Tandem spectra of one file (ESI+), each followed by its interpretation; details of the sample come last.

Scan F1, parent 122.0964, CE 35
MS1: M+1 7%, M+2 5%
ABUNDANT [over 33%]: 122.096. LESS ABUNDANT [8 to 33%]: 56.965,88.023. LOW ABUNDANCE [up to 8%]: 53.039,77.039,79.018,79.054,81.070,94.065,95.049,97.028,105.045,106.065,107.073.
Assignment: C8H12N+; most likely C8H11N as [M+H]+. No structure assigned. RT = 7.2 min

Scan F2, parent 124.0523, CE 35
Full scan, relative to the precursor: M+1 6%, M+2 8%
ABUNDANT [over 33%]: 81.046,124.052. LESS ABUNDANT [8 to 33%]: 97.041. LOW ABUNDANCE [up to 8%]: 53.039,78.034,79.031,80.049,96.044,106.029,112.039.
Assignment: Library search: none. Formula candidates: C3H11NO2P+ 0.09. Precursor loses HCN to 97.041, HNCO to 81.046. Fragments with one fitting formula: 96.044 C5H6NO+, 80.049 C5H6N+, 53.039 C4H5+. RT = 7.2 min

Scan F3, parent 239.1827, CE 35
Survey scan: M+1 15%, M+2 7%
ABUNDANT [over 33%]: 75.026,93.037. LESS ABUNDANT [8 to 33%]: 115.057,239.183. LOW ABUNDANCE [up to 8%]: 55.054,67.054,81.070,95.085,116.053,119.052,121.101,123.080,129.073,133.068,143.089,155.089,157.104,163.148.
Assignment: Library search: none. Formula: undetermined. Fragments with one fitting formula: 81.070 C6H9+, 55.054 C4H7+. RT = 7.2 min

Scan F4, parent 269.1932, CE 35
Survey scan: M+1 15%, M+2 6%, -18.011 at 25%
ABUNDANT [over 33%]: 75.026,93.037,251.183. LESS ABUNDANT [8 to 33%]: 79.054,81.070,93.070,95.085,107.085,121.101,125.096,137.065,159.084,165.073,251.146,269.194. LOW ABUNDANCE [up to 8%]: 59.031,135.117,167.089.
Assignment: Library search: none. Formula candidates: C16H29OS+ 0.86. Assuming C16H29OS+: assigned ions: 251.183 C16H27S+, 167.089 C10H15S+, 159.084 C8H15OS+, 135.117 C10H15+, 125.096 C8H13O+, 121.101 C9H13+, 107.085 C8H11+, 95.085 C7H11+, 93.070 C7H9+, 93.037 C3H9OS+, 81.070 C6H9+, 79.054 C6H7+, 75.026 C3H7S+. Precursor loses H2O to 251.183. RT = 7.2 min

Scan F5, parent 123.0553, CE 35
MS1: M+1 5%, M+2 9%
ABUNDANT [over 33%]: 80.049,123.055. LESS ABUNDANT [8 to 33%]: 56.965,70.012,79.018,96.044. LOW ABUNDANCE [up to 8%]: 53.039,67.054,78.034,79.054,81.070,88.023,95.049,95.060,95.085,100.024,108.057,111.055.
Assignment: [M+H]+ of C6H6N2O, probably Nicotinamide, NC(=O)c1cccnc1. Class: Pyridines and derivatives. RT = 7.2 min.
Peak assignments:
- 123.055 C6H7N2O+ precursor
- 96.044 C5H6NO+
- 80.049 C5H6N+
- 79.018 C5H3O+
- 78.034 C5H4N+
- 67.054 C5H7+
- 53.039 C4H5+
Possible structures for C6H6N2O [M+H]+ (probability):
- Nicotinamide, NC(=O)c1cccnc1 (0.87)
- something else (0.13)

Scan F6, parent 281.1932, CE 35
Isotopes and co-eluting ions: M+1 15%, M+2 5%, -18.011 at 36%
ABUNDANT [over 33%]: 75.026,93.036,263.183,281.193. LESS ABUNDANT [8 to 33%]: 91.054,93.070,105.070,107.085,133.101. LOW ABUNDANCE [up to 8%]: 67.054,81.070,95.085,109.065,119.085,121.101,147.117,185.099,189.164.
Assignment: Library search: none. Formula candidates: C17H29OS+ 0.60. Assuming C17H29OS+: assigned ions: 263.183 C17H27S+, 189.164 C14H21+, 185.099 C10H17OS+, 147.117 C11H15+, 133.101 C10H13+, 121.101 C9H13+, 119.085 C9H11+, 109.065 C7H9O+, 107.085 C8H11+, 105.070 C8H9+, 95.085 C7H11+, 93.070 C7H9+, 93.036 C3H9OS+, 91.054 C7H7+, 81.070 C6H9+, 75.026 C3H7S+, 67.054 C5H7+. Precursor loses H2O to 263.183. RT = 7.2 min

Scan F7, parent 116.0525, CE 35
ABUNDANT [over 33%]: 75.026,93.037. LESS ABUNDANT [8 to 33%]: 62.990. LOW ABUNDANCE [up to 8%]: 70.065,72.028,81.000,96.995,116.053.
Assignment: Probably not a sample metabolite as such: aluminium adduct ion, AlC3H9N2O+. RT = 7.2 min

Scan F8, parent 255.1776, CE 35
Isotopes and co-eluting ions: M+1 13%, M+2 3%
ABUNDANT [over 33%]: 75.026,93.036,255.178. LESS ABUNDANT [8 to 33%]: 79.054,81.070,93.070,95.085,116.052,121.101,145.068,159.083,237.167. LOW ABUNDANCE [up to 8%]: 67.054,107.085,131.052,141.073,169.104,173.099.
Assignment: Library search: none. Formula candidates: C15H27OS+ 0.89. Assuming C15H27OS+: main product ions: 237.167 C15H25S+, 173.099 C9H17OS+, 169.104 C10H17S+, 159.083 C8H15OS+, 145.068 C7H13OS+, 141.073 C8H13S+, 131.052 C6H11OS+, 121.101 C9H13+, 107.085 C8H11+, 95.085 C7H11+, 93.070 C7H9+, 93.036 C3H9OS+, 81.070 C6H9+, 79.054 C6H7+, 75.026 C3H7S+, 67.054 C5H7+. Precursor loses H2O to 237.167. RT = 7.2 min

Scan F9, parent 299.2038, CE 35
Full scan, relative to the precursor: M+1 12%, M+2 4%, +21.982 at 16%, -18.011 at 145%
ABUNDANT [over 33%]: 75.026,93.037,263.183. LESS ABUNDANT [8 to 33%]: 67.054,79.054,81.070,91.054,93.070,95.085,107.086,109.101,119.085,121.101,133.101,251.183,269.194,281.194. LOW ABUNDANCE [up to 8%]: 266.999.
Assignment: Best ion formula, uncertain: C17H31O2S+. RT = 7.2 min.
Peak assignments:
- 281.194 C17H29OS+
- 269.194 C16H29OS+
- 263.183 C17H27S+
- 251.183 C16H27S+
- 133.101 C10H13+
- 121.101 C9H13+
- 119.085 C9H11+
- 109.101 C8H13+
- 107.086 C8H11+
- 95.085 C7H11+
- 93.070 C7H9+
- 93.037 C3H9OS+
- 91.054 C7H7+
- 81.070 C6H9+
- 79.054 C6H7+
- 75.026 C3H7S+
- 67.054 C5H7+

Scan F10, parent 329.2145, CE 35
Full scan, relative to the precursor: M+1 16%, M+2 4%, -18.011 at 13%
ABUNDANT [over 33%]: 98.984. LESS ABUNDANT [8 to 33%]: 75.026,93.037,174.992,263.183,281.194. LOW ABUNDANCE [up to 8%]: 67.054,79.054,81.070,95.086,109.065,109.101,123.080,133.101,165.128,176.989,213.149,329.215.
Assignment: Best ion formula, uncertain: C18H33O3S+. The call may need more than this one scan. Some main peaks are unassigned, so the spectrum may be mixed. RT = 7.2 min

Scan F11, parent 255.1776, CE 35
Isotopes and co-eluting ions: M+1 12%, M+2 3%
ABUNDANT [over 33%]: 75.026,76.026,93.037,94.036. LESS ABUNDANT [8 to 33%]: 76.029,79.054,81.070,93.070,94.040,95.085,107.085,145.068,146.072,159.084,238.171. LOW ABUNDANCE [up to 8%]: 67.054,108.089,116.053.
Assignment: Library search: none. Formula: undetermined. Fragments with one fitting formula: 107.085 C8H11+, 95.085 C7H11+, 93.070 C7H9+, 81.070 C6H9+, 79.054 C6H7+, 67.054 C5H7+. RT = 7.2 min

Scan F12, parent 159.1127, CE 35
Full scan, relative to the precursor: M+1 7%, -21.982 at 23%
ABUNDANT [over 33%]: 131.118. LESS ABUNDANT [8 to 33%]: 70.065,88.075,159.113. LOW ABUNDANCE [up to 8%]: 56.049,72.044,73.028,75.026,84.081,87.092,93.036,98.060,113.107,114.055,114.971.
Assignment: [M+H]+ of C7H14N2O2, probably 4-(2-hydroxyethyl)piperazine-1-carbaldehyde, O=CN1CCN(CCO)CC1. Class: Diazinanes. RT = 7.2 min.
Peak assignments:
- 159.113 C7H15N2O2+ precursor
- 131.118 C6H15N2O+
- 113.107 C6H13N2+
- 98.060 C5H8NO+
- 88.075 C4H10NO+
- 70.065 C4H8N+
Possible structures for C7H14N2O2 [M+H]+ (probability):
- 4-(2-hydroxyethyl)piperazine-1-carbaldehyde, O=CN1CCN(CCO)CC1 (0.73)
- 1-(2-hydroxyethyl)-3-methylpiperazin-2-one, CC1NCCN(CCO)C1=O (0.03)
- something else (0.24)

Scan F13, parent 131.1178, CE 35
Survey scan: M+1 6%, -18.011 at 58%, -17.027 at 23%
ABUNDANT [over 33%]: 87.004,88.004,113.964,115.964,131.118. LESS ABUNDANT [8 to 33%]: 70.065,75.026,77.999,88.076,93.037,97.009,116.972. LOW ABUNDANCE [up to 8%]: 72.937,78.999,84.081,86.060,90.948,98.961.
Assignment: Best ion formula, uncertain: C6H15N2O+. May be an in-source fragment. Some main peaks are unassigned, so the spectrum may be mixed. RT = 7.2 min

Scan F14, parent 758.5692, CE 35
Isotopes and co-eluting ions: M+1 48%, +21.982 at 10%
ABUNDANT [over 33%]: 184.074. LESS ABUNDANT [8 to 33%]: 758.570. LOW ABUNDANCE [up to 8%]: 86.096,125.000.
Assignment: C42H81NO8P+; most likely C42H80NO8P as [M+H]+. No structure assigned. RT = 7.2 min.
Peak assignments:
- 758.570 C42H81NO8P+ precursor
- 184.074 C5H15NO4P+
- 125.000 C2H6O4P+
- 86.096 C5H12N+

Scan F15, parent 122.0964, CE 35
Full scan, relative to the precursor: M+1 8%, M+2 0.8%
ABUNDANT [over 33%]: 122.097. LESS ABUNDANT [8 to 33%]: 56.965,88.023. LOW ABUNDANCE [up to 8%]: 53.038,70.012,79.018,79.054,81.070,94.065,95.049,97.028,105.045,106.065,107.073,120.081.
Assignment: C8H12N+; most likely C8H11N as [M+H]+. No structure assigned. RT = 7.2 min

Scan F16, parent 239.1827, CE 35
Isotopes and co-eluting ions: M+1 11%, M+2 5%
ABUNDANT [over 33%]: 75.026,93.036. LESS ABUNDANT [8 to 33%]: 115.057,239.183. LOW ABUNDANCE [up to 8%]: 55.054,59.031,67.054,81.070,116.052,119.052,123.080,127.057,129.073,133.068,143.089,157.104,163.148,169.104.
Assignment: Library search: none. Formula: undetermined. Fragments with one fitting formula: 81.070 C6H9+, 55.054 C4H7+. RT = 7.2 min

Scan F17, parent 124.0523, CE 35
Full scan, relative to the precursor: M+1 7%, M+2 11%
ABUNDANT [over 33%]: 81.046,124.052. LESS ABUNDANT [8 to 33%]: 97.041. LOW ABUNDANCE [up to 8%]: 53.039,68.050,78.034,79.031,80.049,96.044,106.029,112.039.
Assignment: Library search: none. Formula candidates: C3H11NO2P+ 0.14. Precursor loses HCN to 97.041, HNCO to 81.046. Fragments with one fitting formula: 96.044 C5H6NO+, 80.049 C5H6N+, 53.039 C4H5+. RT = 7.2 min

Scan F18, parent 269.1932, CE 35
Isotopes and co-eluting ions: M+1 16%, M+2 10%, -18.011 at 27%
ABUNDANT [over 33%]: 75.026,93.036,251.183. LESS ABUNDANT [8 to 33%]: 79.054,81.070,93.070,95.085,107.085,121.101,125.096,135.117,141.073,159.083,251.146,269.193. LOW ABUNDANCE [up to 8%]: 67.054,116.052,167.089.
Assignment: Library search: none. Formula candidates: C16H29OS+ 0.88. Assuming C16H29OS+: assigned ions: 251.183 C16H27S+, 167.089 C10H15S+, 159.083 C8H15OS+, 141.073 C8H13S+, 135.117 C10H15+, 125.096 C8H13O+, 121.101 C9H13+, 107.085 C8H11+, 95.085 C7H11+, 93.070 C7H9+, 93.036 C3H9OS+, 81.070 C6H9+, 79.054 C6H7+, 75.026 C3H7S+, 67.054 C5H7+. Precursor loses H2O to 251.183. RT = 7.2 min

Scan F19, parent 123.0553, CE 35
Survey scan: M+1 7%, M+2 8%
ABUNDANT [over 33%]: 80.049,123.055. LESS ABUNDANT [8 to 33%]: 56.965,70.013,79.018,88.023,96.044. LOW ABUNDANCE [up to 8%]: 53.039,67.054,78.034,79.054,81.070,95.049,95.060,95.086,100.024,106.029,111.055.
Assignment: [M+H]+ of C6H6N2O, probably Nicotinamide, NC(=O)c1cccnc1. Class: Pyridines and derivatives. RT = 7.2 min.
Peak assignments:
- 123.055 C6H7N2O+ precursor
- 106.029 C6H4NO+
- 96.044 C5H6NO+
- 95.060 C5H7N2+
- 80.049 C5H6N+
- 79.018 C5H3O+
- 78.034 C5H4N+
- 67.054 C5H7+
- 53.039 C4H5+
Possible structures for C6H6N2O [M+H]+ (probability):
- Nicotinamide, NC(=O)c1cccnc1 (0.87)
- something else (0.13)

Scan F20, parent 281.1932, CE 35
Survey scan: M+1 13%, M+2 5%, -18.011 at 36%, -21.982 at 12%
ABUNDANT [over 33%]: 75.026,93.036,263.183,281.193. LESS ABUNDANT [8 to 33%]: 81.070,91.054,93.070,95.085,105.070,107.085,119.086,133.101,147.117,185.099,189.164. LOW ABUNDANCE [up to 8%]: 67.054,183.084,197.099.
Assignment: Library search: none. Formula candidates: C17H29OS+ 0.56. Assuming C17H29OS+: main product ions: 263.183 C17H27S+, 197.099 C11H17OS+, 189.164 C14H21+, 185.099 C10H17OS+, 183.084 C10H15OS+, 147.117 C11H15+, 133.101 C10H13+, 119.086 C9H11+, 107.085 C8H11+, 105.070 C8H9+, 95.085 C7H11+, 93.070 C7H9+, 93.036 C3H9OS+, 91.054 C7H7+, 81.070 C6H9+, 75.026 C3H7S+, 67.054 C5H7+. Precursor loses H2O to 263.183. RT = 7.2 min

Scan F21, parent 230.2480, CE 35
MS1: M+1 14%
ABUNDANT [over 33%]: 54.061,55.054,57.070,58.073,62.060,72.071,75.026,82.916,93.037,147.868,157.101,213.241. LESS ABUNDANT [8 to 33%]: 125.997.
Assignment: Best ion formula, uncertain: C14H32NO+. Some main peaks are unassigned, so the spectrum may be mixed. RT = 7.2 min

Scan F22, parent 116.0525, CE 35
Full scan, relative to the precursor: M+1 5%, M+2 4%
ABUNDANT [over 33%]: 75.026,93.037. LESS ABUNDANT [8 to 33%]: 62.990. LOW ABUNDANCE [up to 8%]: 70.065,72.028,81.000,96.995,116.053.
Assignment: Probably not a sample metabolite as such: aluminium adduct ion, AlC3H9N2O+. RT = 7.2 min

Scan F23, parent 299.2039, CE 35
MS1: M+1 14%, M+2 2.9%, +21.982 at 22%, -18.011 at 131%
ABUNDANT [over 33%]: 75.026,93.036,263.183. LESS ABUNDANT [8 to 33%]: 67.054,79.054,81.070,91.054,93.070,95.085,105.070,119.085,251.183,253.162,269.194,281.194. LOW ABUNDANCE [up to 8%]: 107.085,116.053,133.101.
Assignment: Best ion formula, uncertain: C17H31O2S+. RT = 7.2 min.
Peak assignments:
- 281.194 C17H29OS+
- 269.194 C16H29OS+
- 263.183 C17H27S+
- 253.162 C15H25OS+
- 251.183 C16H27S+
- 133.101 C10H13+
- 119.085 C9H11+
- 107.085 C8H11+
- 105.070 C8H9+
- 95.085 C7H11+
- 93.070 C7H9+
- 93.036 C3H9OS+
- 91.054 C7H7+
- 81.070 C6H9+
- 79.054 C6H7+
- 75.026 C3H7S+
- 67.054 C5H7+

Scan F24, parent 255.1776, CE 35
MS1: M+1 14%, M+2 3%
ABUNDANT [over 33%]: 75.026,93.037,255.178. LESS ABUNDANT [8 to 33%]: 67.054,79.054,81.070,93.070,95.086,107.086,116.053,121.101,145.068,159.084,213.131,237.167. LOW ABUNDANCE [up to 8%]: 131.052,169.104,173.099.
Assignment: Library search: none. Formula candidates: C15H27OS+ 0.89. Assuming C15H27OS+: assigned ions: 237.167 C15H25S+, 213.131 C12H21OS+, 173.099 C9H17OS+, 169.104 C10H17S+, 159.084 C8H15OS+, 145.068 C7H13OS+, 131.052 C6H11OS+, 121.101 C9H13+, 107.086 C8H11+, 95.086 C7H11+, 93.070 C7H9+, 93.037 C3H9OS+, 81.070 C6H9+, 79.054 C6H7+, 75.026 C3H7S+, 67.054 C5H7+. Precursor loses H2O to 237.167. RT = 7.2 min

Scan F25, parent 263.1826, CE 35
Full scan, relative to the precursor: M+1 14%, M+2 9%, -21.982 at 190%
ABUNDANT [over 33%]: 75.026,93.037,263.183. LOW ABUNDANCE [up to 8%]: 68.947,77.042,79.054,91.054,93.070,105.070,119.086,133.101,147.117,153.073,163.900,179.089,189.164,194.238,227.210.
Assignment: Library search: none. Formula: undetermined. Fragments with one fitting formula: 147.117 C11H15+, 133.101 C10H13+, 119.086 C9H11+, 105.070 C8H9+, 93.070 C7H9+, 91.054 C7H7+, 79.054 C6H7+. RT = 7.3 min

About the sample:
Species: Homo sapiens
Acquired on: Thermo Orbitrap Fusion Lumos Tribrid
Material: pre-infusion CD19 CAR-T cells
Clinical group: leukemia
Method: reversed-phase positive mode
Sample metadata: sample source: CAR-T cells; outcome: Short term responders
Title: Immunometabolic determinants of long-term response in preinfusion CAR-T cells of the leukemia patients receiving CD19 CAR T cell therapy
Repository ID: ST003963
